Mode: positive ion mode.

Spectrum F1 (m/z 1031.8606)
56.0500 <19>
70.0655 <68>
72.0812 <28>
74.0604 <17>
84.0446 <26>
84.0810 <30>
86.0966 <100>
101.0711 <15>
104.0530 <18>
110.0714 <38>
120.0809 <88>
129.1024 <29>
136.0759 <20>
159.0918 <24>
Fragments with one fitting formula: 159.0918 C10H11N2+, 136.0759 C8H10NO+, 129.1024 C6H13N2O+, 120.0809 C8H10N+, 110.0714 C5H8N3+, 101.0711 C4H9N2O+, 86.0966 C5H12N+, 84.0810 C5H10N+, 84.0446 C4H6NO+, 74.0604 C3H8NO+, 72.0812 C4H10N+, 70.0655 C4H8N+, 56.0500 C3H6N+. Possible markers: 159.0918 (tryptophan immonium), 136.0759 (tyrosine immonium), 120.0809 (phenylalanine immonium). Observed at 268 s.

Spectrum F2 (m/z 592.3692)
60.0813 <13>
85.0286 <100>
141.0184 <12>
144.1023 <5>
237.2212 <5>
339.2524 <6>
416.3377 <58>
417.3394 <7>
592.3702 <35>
C29H54NO11+; most likely C29H53NO11 as [M+H]+. No structure assigned. Class: Fatty Acyls. (p = 0.84). Observed at 269 s.
Peaks:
  60.0813: C3H10N+
  85.0286: C4H5O2+
  141.0184: C6H5O4+
  144.1023: C7H14NO2+
  237.2212: C16H29O+
  339.2524: C20H35O4+
  416.3377: C23H46NO5+
  592.3702: C29H54NO11+ precursor
Structure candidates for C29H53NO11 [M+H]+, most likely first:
  C[N+](C)(C)CC(CC(=O)[O-])OC(=O)CCCCCCCCCCCCCCCOC1OC(C(=O)O)C(O)C(O)C1O (in silico) 0.17
  none of these 0.83

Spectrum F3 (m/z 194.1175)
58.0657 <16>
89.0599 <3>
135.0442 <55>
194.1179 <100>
[M]+ of C11H16NO2; best candidate, uncertain: (4-carboxyphenyl)methyl-trimethylazanium, C[N+](C)(C)Cc1ccc(C(=O)O)cc1. (p = 0.58). Observed at 262 s.
Peaks:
  58.0657: C3H8N+
  135.0442: C8H7O2+
  194.1179: C11H16NO2+ precursor
Structure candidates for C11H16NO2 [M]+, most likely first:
  (4-carboxyphenyl)methyl-trimethylazanium, C[N+](C)(C)Cc1ccc(C(=O)O)cc1 0.58
  (3-carboxyphenyl)methyl-trimethylazanium, C[N+](C)(C)Cc1cccc(C(=O)O)c1 0.06
  none of these 0.36

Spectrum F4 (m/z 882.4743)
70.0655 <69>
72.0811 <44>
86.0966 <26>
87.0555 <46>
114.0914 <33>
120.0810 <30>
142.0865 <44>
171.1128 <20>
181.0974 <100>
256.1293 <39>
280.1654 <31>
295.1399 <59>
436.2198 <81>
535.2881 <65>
Fragments with one fitting formula: 142.0865 C7H12NO2+, 120.0810 C8H10N+, 114.0914 C6H12NO+, 87.0555 C3H7N2O+, 86.0966 C5H12N+, 72.0811 C4H10N+, 70.0655 C4H8N+. Possible markers: 120.0810 (phenylalanine immonium), 86.0966 (leucine or isoleucine immonium), 70.0655 (proline immonium). Observed at 255 s.

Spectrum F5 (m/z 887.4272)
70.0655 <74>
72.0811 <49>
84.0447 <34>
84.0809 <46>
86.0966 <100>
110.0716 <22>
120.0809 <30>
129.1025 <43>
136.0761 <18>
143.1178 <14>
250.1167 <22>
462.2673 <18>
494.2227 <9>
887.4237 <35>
Fragments with one fitting formula: 136.0761 C8H10NO+, 129.1025 C6H13N2O+, 120.0809 C8H10N+, 110.0716 C5H8N3+, 86.0966 C5H12N+, 84.0809 C5H10N+, 84.0447 C4H6NO+, 72.0811 C4H10N+, 70.0655 C4H8N+. Possible markers: 136.0761 (tyrosine immonium), 120.0809 (phenylalanine immonium), 110.0716 (histidine immonium). Observed at 255 s.

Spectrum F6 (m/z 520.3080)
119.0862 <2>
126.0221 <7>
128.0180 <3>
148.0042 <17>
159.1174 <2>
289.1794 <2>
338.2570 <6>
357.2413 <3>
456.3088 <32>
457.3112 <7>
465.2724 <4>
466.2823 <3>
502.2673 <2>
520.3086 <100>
Tentative composition C27H47NNaO5S+. This scan alone may not settle the call. (p = 0.82). Observed at 261 s.
Peaks:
  119.0862: C9H11+
  126.0221: C2H8NO3S+
  148.0042: C2H7NNaO3S+
  159.1174: C12H15+
  289.1794: C18H25O3+
  338.2570: C22H35NaO+•
  357.2413: C21H34NaO3+
  456.3088: C26H43NNaO4+
  520.3086: C27H47NNaO5S+ precursor

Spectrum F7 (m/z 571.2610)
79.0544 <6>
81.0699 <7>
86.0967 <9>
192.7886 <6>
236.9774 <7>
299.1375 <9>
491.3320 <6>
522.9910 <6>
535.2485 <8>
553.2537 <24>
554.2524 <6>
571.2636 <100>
Fragments with one fitting formula: 86.0967 C5H12N+, 81.0699 C6H9+, 79.0544 C6H7+. Possible markers: 86.0967 (leucine or isoleucine immonium). Observed at 269 s.

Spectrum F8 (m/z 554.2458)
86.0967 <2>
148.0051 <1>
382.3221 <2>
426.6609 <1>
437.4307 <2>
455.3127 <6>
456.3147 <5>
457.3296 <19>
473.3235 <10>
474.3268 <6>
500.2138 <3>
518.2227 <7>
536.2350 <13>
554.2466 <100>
Precursor loses H2O to 536.2350, 3 H2O to 500.2138. Fragments with one fitting formula: 86.0967 C5H12N+. Observed at 266 s.

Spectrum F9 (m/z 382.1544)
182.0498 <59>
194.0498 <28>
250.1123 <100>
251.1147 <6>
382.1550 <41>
[M+H]+ of C16H23N5O4S, probably CSc1nc(NCC=C(C)C)c2ncn(C3OC(CO)C(O)C3O)c2n1. Class: Purine nucleosides. (p = 0.77). Observed at 255 s.
Peaks:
  182.0498: C6H8N5S+
  194.0498: C7H8N5S+
  250.1123: C11H16N5S+ from *n1cnc2c(NCC=C(C)C)nc(SC)nc21
  382.1550: C16H24N5O4S+ precursor
Structure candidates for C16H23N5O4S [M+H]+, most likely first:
  CSc1nc(NCC=C(C)C)c2ncn(C3OC(CO)C(O)C3O)c2n1 0.77
  none of these 0.23

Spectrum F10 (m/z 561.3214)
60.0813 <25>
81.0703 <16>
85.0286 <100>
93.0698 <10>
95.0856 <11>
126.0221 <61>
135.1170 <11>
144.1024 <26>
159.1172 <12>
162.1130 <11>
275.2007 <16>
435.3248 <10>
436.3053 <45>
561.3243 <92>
Fragments with one fitting formula: 162.1130 C7H16NO3+, 159.1172 C12H15+, 144.1024 C7H14NO2+, 135.1170 C10H15+, 95.0856 C7H11+, 93.0698 C7H9+, 85.0286 C4H5O2+, 81.0703 C6H9+, 60.0813 C3H10N+. Possible markers: 85.0286 (the acylcarnitine marker). Observed at 266 s.

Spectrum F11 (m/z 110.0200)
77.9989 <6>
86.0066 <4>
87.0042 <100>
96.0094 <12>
Probably not a sample metabolite as such: magnesium adduct ion, MgC2H4N3O+. This scan alone may not settle the call. (p = 0.90). Observed at 267 s.

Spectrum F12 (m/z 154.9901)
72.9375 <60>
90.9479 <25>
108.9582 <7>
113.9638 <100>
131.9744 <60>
Reads as inorganic or metal-containing ion. (p = 0.80). Observed at 256 s.

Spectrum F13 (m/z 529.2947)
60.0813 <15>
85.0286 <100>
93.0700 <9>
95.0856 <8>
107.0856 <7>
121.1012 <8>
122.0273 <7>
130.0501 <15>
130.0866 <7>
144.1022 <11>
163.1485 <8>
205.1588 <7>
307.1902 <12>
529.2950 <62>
Ranked ion formulas (unconfirmed): C26H45N2O7S+ 0.61. If C26H45N2O7S+: fragments: 307.1902 C18H27O4+, 205.1588 C14H21O+, 163.1485 C12H19+, 144.1022 C7H14NO2+, 130.0866 C6H12NO2+, 130.0501 C5H8NO3+, 122.0273 C3H8NO2S+, 121.1012 C9H13+, 107.0856 C8H11+, 95.0856 C7H11+, 93.0700 C7H9+, 85.0286 C4H5O2+, 60.0813 C3H10N+. Observed at 281 s.

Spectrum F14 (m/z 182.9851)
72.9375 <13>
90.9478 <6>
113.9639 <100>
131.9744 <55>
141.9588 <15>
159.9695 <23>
Reads as inorganic or metal-containing ion. (p = 0.80). Observed at 260 s.

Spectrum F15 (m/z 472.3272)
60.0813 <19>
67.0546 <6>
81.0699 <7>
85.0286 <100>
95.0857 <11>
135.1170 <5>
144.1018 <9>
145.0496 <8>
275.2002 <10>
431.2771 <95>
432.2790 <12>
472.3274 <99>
Tentatively the lipid CAR 18:2;O3 (C25H45NO7, [M+H]+). (p = 0.73). Observed at 280 s.
Peaks:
  60.0813: C3H10N+
  67.0546: C5H7+
  81.0699: C6H9+
  85.0286: C4H5O2+
  95.0857: C7H11+
  135.1170: C10H15+
  144.1018: C7H14NO2+
  145.0496: C6H9O4+
  472.3274: C25H46NO7+ precursor

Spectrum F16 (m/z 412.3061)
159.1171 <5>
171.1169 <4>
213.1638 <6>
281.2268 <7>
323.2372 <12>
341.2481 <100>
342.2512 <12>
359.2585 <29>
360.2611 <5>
[M+NH4]+ of C23H38O5; best candidate, uncertain: Norcholic acid, CC(CC(=O)O)C1CCC2C3C(O)CC4CC(O)CCC4(C)C3CC(O)C12C. Class: Steroids and steroid derivatives. (p = 0.53). Observed at 274 s.
Peaks:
  159.1171: C12H15+
  171.1169: C13H15+
  213.1638: C16H21+
  281.2268: C21H29+
  323.2372: C23H31O+
  341.2481: C23H33O2+
  359.2585: C23H35O3+
Structure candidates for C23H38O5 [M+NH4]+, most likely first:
  Norcholic acid, CC(CC(=O)O)C1CCC2C3C(O)CC4CC(O)CCC4(C)C3CC(O)C12C 0.53
  CC(CCC(=O)O)C1CCC2C1C(O)CC1C2C(O)CC2CC(O)CCC21C 0.08
  CC(CCC(=O)O)C1CCC2C3C(O)CC4CC(O)CCC4C3CC(O)C12C 0.05
  Noravicholic acid, CC(CC(=O)O)C1C(O)CC2C3C(O)CC4CC(O)CCC4(C)C3CCC21C 0.04
  CC(CCC(=O)O)C1C(O)CC2C1CCC1C2C(O)CC2CC(O)CCC21C 0.04
  none of these 0.26

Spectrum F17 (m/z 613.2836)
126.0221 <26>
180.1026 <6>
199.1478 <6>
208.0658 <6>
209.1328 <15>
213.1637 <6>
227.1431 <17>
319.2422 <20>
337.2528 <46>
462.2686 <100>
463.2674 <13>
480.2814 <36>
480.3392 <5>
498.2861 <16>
Tentatively 3-Sulfocholyltaurine, CC(CCC(=O)NCCS(=O)(=O)O)C1CCC2C3C(O)CC4CC(OS(=O)(=O)O)CCC4(C)C3CC(O)C12C or a related isomer (C26H45NO10S2, [M+NH4]+). Class: Steroids and steroid derivatives. (p = 0.52). Observed at 274 s.
Peaks:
  126.0221: C2H8NO3S+
  180.1026: C10H14NO2+
  199.1478: C15H19+
  213.1637: C16H21+
  227.1431: C16H19O+
  462.2686: C22H40NO9+
Structure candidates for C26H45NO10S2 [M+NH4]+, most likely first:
  3-Sulfocholyltaurine, CC(CCC(=O)NCCS(=O)(=O)O)C1CCC2C3C(O)CC4CC(OS(=O)(=O)O)CCC4(C)C3CC(O)C12C 0.28
  CC(CCC(=O)NCCS(=O)(=O)O)C1CCC2C3C(OS(=O)(=O)O)CC4CC(O)CCC4(C)C3CC(O)C12C 0.14
  CC(CCC(=O)NCCS(=O)(=O)O)C1CCC2C3C(O)CC4CC(O)CCC4(C)C3CC(OS(=O)(=O)O)C12C (in silico) 0.03
  none of these 0.55

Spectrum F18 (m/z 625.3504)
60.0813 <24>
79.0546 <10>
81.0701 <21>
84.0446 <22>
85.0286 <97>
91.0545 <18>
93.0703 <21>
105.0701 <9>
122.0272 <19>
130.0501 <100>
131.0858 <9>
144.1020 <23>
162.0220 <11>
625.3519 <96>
Fragments with one fitting formula: 144.1020 C7H14NO2+, 131.0858 C10H11+, 130.0501 C5H8NO3+, 105.0701 C8H9+, 93.0703 C7H9+, 91.0545 C7H7+, 85.0286 C4H5O2+, 84.0446 C4H6NO+, 81.0701 C6H9+, 79.0546 C6H7+, 60.0813 C3H10N+. Possible markers: 91.0545 (benzyl or tropylium), 85.0286 (the acylcarnitine marker), 84.0446 (glutamate or glutamine fragment). Observed at 271 s.

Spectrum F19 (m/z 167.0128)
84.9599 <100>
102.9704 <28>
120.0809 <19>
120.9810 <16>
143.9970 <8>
Probably not a sample metabolite as such: calcium adduct ion, CaC5H7N2O2+. (p = 0.86). Observed at 268 s.

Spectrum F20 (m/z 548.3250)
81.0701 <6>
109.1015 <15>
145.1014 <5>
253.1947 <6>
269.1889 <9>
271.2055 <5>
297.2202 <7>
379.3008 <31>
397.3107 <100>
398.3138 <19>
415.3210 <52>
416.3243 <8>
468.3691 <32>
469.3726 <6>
Tentative composition C27H50NO8S+. Observed at 261 s.

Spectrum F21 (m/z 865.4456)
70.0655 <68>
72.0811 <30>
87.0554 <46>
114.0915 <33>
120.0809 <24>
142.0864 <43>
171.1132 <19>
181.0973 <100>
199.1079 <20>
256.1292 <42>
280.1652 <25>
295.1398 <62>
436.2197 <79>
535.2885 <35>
Fragments with one fitting formula: 171.1132 C8H15N2O2+, 142.0864 C7H12NO2+, 120.0809 C8H10N+, 114.0915 C6H12NO+, 87.0554 C3H7N2O+, 72.0811 C4H10N+, 70.0655 C4H8N+. Possible markers: 120.0809 (phenylalanine immonium), 70.0655 (proline immonium). Observed at 254 s.

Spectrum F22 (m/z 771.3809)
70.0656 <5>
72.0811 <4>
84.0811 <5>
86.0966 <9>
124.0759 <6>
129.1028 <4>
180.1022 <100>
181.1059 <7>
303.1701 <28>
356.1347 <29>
Fragments with one fitting formula: 124.0759 C7H10NO+, 86.0966 C5H12N+, 84.0811 C5H10N+. Observed at 261 s.

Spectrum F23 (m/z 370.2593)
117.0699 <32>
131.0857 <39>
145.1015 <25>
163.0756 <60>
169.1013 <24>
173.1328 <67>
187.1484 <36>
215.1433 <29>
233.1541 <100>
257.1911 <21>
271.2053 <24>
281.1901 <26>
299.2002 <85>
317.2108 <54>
Ion formula C20H36NO5+; adduct and structure open. (p = 1.00). Observed at 275 s.
Peaks:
  117.0699: C9H9+
  131.0857: C10H11+
  145.1015: C11H13+
  163.0756: C10H11O2+
  169.1013: C13H13+
  173.1328: C13H17+
  187.1484: C14H19+
  257.1911: C18H25O+
  271.2053: C19H27O+
  281.1901: C20H25O+
  299.2002: C20H27O2+
  317.2108: C20H29O3+

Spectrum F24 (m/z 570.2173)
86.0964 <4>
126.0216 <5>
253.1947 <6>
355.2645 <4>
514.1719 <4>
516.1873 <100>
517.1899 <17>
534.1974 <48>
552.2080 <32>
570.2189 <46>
Precursor loses H2O to 552.2080, 2 H2O to 534.1974, 3 H2O to 516.1873. Observed at 257 s.

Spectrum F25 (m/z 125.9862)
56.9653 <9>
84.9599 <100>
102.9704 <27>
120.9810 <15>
Probably not a sample metabolite as such: calcium adduct ion, CaC3H4NO2+. (p = 0.65). Observed at 273 s.

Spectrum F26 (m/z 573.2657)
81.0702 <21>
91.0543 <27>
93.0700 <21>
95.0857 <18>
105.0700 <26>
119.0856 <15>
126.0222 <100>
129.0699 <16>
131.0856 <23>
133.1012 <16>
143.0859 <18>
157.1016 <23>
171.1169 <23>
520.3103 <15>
Tentative composition C29H42NaO10+. This spectrum alone may not be enough to confirm it. (p = 0.60). Observed at 262 s.
Peaks:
  81.0702: C6H9+
  91.0543: C7H7+
  93.0700: C7H9+
  95.0857: C7H11+
  105.0700: C8H9+
  119.0856: C9H11+
  129.0699: C10H9+
  131.0856: C10H11+
  133.1012: C10H13+
  143.0859: C11H11+
  157.1016: C12H13+
  171.1169: C13H15+
Structure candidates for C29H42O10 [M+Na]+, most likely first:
  Neohelmanthicin B, CC=C(C)C(=O)OC(c1cc(OC)c2c(c1)OCO2)C(C)OC(=O)C(C)(O)C(C)OC(=O)CCCCCCC 0.37
  none of these 0.63

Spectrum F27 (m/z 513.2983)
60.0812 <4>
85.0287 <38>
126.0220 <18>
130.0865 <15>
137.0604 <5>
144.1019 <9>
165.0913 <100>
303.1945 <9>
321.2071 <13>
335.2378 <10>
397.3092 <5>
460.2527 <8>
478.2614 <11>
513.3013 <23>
Precursor loses H2O + NH3 to 478.2614. Fragments with one fitting formula: 144.1019 C7H14NO2+, 130.0865 C6H12NO2+, 85.0287 C4H5O2+. Possible markers: 85.0287 (the acylcarnitine marker). Ranked ion formulas (unconfirmed): C26H45N2O6S+ 0.21. Observed at 263 s.

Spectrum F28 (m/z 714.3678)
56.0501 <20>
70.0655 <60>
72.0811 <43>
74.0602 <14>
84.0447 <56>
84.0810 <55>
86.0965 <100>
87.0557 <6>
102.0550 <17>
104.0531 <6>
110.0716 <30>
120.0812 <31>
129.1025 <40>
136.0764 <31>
Fragments with one fitting formula: 136.0764 C8H10NO+, 129.1025 C6H13N2O+, 120.0812 C8H10N+, 110.0716 C5H8N3+, 102.0550 C4H8NO2+, 87.0557 C3H7N2O+, 86.0965 C5H12N+, 84.0810 C5H10N+, 84.0447 C4H6NO+, 74.0602 C3H8NO+, 72.0811 C4H10N+, 70.0655 C4H8N+, 56.0501 C3H6N+. Possible markers: 136.0764 (tyrosine immonium), 120.0812 (phenylalanine immonium), 110.0716 (histidine immonium). Observed at 272 s.

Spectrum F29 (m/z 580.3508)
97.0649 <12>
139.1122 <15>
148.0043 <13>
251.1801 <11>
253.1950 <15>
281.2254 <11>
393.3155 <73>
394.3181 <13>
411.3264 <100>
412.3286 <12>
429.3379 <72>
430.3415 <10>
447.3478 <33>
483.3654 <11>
Fragments with one fitting formula: 139.1122 C9H15O+, 97.0649 C6H9O+. Observed at 266 s.
